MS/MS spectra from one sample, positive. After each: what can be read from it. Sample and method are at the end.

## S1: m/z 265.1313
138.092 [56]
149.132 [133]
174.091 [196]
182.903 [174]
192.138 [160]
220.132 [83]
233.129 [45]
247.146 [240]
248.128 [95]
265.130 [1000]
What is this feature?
Composition C12H22KN2O2+; not identified further. This ion alone may not settle the call. Eluted at 3.0 min.

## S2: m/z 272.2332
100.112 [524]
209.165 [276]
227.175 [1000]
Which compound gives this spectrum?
Mass differences fit C2H7N to 227.175. Tentative formulas, best first: C14H30N3O2+, score 0.84. If right, neutral C14H29N3O2, [M+H]+. Assuming C14H30N3O2+: peaks explained: 227.175 C12H23N2O2+, 209.165 C12H21N2O+, 100.112 C6H14N+. Eluted at 3.0 min.

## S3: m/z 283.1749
89.060 [1000] (C4H9O2+ (*CCOCCO))
107.071 [36]
133.086 [381] (C6H13O3+ (*CCOCCOCCO))
138.092 [35]
177.112 [87] (C8H17O4+ (*CCOCCOCCOCCO))
182.987 [31]
205.087 [32]
221.844 [34]
265.120 [39]
265.152 [115]
283.177 [183] (C12H27O7+ (precursor))
What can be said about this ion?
Likely Hexaethylene glycol, OCCOCCOCCOCCOCCOCCO (C12H26O7, [M+H]+). Likely class: Organooxygen compounds. Eluted at 3.0 min.
Candidates for C12H26O7 [M+H]+, with the chance of each: 82% Hexaethylene glycol, OCCOCCOCCOCCOCCOCCO; 18% not listed

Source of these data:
Source given for the study: environmental samples
Acquired on: Q Exactive
Material: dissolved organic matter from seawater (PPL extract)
Extract: solid phase extraction (PPL), methanol
Method: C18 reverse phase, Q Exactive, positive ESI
Dataset: Lab ETNP 2017 and 2018
